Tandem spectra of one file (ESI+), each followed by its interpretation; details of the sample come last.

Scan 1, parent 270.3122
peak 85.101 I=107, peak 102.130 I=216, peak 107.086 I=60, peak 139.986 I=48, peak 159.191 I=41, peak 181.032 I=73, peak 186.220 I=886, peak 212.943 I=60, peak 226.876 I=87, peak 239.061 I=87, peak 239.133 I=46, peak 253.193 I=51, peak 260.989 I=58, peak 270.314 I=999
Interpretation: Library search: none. Formula: undetermined. RT 5.3 min.

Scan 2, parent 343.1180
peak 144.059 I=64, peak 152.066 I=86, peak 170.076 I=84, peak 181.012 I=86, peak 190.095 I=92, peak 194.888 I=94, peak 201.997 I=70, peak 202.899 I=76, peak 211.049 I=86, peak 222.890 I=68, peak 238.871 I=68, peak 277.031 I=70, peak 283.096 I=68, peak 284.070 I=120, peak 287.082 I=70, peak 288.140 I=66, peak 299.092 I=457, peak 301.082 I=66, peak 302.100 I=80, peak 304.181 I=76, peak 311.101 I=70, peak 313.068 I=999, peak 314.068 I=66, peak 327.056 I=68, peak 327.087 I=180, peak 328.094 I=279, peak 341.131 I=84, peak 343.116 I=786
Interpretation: C19H19O6+; most likely C19H18O6 as [M+H]+. No structure assigned. RT 5.0 min.

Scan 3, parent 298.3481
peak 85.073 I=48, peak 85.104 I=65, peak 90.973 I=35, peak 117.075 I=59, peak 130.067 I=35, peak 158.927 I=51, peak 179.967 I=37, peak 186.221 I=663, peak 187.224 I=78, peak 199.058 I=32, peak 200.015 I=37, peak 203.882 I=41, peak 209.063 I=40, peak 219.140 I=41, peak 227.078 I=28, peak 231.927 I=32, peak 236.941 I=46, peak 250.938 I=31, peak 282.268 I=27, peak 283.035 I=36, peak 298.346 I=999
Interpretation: Composition C20H44N+; not identified further. Likely class: Organonitrogen compounds. This scan alone may not settle the call. RT 5.8 min.
Peak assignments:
  m/z 186.221 C12H28N+ loss of C8H16
  m/z 298.346 C20H44N+ precursor

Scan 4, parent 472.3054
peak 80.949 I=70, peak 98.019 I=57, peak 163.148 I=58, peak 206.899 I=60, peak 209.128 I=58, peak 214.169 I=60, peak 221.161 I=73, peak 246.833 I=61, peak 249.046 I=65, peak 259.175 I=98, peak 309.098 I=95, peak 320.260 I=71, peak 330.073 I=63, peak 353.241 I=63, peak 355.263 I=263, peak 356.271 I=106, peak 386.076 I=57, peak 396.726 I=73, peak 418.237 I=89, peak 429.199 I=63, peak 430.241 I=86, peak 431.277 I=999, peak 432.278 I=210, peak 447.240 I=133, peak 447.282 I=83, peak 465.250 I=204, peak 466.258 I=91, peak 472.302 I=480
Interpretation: Likely glycodeoxycholic acid, CC(CCC(=O)NCC(=O)O)C1CCC2C3CCC4CC(O)CCC4(C)C3CC(O)C12C or a close isomer (C26H43NO5, [M+Na]+). This scan alone may not settle the call. RT 5.0 min.
Peak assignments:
  m/z 163.148 C12H19+
  m/z 355.263 C24H35O2+ loss of C2H8NNaO3
  m/z 431.277 C24H40NaO5+ loss of C2H3N
  m/z 472.302 C26H43NNaO5+ precursor
Ranked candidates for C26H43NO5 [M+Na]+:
  28% glycodeoxycholic acid, CC(CCC(=O)NCC(=O)O)C1CCC2C3CCC4CC(O)CCC4(C)C3CC(O)C12C
  4% Glycohyodeoxycholic acid, CC(CCC(=O)NCC(=O)O)C1CCC2C3CC(O)C4CC(O)CCC4(C)C3CCC12C
  4% CC(CCC(=O)O)C1CCC2C3CCC4CC(OC(=O)CN)CCC4(C)C3CC(O)C12C
  64% other

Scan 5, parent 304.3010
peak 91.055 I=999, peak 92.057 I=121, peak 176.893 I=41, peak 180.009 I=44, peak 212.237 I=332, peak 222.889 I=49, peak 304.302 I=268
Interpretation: Likely Benzododecinium, CCCCCCCCCCCC[N+](C)(C)Cc1ccccc1 or a close isomer (C21H38N, [M]+). Likely class: Benzene and substituted derivatives. This scan alone may not settle the call. RT 5.6 min.
Peak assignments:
  m/z 91.055 C7H7+
  m/z 212.237 C14H30N+ loss of C7H8
  m/z 304.302 C21H38N+ precursor
Ranked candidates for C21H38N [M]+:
  85% Benzododecinium, CCCCCCCCCCCC[N+](C)(C)Cc1ccccc1
  15% other

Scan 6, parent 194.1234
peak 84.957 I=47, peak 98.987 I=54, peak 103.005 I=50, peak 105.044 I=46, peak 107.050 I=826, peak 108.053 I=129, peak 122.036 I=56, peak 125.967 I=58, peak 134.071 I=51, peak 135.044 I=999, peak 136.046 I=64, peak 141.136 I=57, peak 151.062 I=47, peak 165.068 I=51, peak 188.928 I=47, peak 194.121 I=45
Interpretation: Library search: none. Formula: undetermined. RT 5.7 min.

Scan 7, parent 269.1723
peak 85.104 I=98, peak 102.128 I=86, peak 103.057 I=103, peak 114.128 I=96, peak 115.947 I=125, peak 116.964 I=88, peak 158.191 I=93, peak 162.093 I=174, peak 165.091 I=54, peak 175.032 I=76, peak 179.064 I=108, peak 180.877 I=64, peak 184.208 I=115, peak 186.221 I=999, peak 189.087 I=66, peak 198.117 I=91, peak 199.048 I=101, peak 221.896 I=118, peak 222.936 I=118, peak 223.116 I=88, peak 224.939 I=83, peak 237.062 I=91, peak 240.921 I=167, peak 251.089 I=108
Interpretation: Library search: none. Formula: undetermined. Low-mass fragments fit 114.128 C7H16N+, 102.128 C6H16N+. RT 5.3 min.

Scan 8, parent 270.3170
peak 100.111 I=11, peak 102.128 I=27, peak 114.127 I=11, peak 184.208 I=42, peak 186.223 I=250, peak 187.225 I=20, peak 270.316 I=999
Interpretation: Composition C18H40N+; not identified further. This scan alone may not settle the call. RT 5.5 min.

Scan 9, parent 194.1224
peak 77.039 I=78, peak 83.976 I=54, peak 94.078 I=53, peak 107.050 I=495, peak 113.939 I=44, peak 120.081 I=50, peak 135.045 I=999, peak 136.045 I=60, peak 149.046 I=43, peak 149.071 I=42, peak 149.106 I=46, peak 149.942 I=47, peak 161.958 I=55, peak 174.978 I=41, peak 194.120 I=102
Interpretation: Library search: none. Formula: undetermined. RT 5.0 min.

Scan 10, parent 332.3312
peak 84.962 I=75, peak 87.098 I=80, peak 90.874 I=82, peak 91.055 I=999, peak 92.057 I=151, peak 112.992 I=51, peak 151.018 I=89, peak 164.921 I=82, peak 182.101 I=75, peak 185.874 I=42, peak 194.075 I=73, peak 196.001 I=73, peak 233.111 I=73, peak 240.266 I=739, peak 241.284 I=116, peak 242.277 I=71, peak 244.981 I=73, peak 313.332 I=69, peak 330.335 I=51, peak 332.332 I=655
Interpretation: Likely Benzyl-dimethyl-tetradecylammonium, CCCCCCCCCCCCCC[N+](C)(C)Cc1ccccc1 or a close isomer (C23H42N, [M]+). RT 6.2 min.

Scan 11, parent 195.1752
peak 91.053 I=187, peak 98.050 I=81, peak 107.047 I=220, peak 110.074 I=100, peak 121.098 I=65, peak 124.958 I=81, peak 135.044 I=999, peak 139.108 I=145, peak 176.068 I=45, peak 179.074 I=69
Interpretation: Composition C13H23O+; not identified further. This scan alone may not settle the call. Much of the strong signal is not assigned to this ion. RT 6.2 min.

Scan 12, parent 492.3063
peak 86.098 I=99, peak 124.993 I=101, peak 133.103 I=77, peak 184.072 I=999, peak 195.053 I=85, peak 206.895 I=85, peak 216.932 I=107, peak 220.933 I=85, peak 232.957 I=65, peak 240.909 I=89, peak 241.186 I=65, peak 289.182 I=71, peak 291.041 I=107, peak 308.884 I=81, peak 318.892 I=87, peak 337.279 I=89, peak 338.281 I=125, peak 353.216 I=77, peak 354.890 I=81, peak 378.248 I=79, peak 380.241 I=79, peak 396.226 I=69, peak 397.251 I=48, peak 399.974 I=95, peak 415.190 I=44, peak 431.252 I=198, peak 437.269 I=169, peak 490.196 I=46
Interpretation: Ion formula probably C24H47NO7P+. This scan alone may not settle the call. RT 6.1 min.

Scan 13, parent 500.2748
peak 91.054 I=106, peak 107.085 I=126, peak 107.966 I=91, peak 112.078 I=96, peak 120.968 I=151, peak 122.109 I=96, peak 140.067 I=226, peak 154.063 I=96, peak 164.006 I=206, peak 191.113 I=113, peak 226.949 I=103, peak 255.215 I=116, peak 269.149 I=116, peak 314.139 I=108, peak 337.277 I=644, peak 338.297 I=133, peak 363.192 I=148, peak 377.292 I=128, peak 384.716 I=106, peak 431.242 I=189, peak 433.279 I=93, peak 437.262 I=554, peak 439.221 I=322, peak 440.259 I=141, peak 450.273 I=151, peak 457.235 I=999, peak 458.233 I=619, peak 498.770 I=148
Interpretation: Likely the lipid LPE 18:2 (C23H44NO7P, [M+Na]+). RT 6.0 min.

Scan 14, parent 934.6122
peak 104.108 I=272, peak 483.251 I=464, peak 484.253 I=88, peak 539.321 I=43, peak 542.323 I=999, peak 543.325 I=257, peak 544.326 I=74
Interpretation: Ion formula probably C50H90NNaO11P+. This ion alone may not settle the call. RT 6.0 min.
Peak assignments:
  m/z 104.108 C5H14NO+

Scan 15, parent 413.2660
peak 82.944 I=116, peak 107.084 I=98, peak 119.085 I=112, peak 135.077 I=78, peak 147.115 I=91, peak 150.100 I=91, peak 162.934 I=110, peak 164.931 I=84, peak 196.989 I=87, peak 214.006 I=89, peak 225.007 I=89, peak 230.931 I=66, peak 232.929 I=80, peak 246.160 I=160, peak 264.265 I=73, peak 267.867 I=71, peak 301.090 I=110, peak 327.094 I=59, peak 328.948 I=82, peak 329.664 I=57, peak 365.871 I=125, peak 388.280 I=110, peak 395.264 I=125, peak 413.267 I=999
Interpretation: Ion formula probably C24H38NaO4+. This scan alone may not settle the call. RT 5.7 min.

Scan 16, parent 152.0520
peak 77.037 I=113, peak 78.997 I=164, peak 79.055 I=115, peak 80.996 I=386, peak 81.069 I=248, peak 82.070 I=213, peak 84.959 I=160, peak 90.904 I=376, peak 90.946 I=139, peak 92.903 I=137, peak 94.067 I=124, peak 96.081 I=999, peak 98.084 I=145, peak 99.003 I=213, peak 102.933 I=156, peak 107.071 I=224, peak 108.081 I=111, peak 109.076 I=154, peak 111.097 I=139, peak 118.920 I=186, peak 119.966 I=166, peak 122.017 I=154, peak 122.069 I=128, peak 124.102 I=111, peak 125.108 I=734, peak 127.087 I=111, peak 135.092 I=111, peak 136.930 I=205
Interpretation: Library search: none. Formula: undetermined. Low-mass fragments fit 107.071 C4H11O3+. RT 5.3 min.

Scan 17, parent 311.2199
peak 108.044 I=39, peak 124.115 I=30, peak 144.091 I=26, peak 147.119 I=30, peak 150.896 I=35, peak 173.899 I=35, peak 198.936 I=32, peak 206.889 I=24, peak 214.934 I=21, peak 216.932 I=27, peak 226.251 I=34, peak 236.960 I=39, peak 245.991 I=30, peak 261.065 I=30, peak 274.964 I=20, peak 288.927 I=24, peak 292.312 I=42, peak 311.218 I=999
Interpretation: Ion formula probably C16H32NaO4+. This ion alone may not settle the call. RT 5.3 min.

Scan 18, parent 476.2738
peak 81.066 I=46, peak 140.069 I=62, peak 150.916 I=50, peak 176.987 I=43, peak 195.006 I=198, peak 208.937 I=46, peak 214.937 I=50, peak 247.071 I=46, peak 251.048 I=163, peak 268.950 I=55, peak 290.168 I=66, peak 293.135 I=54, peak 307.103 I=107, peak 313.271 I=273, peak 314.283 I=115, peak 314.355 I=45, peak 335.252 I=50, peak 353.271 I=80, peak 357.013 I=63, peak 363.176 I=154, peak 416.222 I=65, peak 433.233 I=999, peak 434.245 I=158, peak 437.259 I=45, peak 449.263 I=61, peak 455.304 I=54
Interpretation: Tentatively the lipid LPE 16:0 (C21H44NO7P, [M+Na]+). RT 6.2 min.
Peak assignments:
  m/z 140.069 C5H11NNaO2+
  m/z 247.071 C8H17NaO5P+
  m/z 433.233 C19H39NaO7P+ loss of C2H5N
  m/z 449.263 C20H43NaO7P+ loss of HCN

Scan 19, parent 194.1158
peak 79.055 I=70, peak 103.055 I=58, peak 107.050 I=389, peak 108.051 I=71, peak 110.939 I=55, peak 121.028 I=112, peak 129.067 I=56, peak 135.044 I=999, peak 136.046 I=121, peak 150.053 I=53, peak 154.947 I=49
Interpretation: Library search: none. Formula: undetermined. RT 5.7 min.

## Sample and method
Organism: Gardnerella vaginalis
MS platform: maXis
Preparation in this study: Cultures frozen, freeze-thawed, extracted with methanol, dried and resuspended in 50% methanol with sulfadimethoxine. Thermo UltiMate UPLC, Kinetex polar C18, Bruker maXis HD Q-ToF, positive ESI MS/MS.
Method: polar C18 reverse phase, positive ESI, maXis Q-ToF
Material: bacterial culture
Strain: Gardnerella vaginalis JCP7276
Time: 72 h anaerobic incubation
Extract: methanol
Medium: fecal culture medium with bile salts
Study: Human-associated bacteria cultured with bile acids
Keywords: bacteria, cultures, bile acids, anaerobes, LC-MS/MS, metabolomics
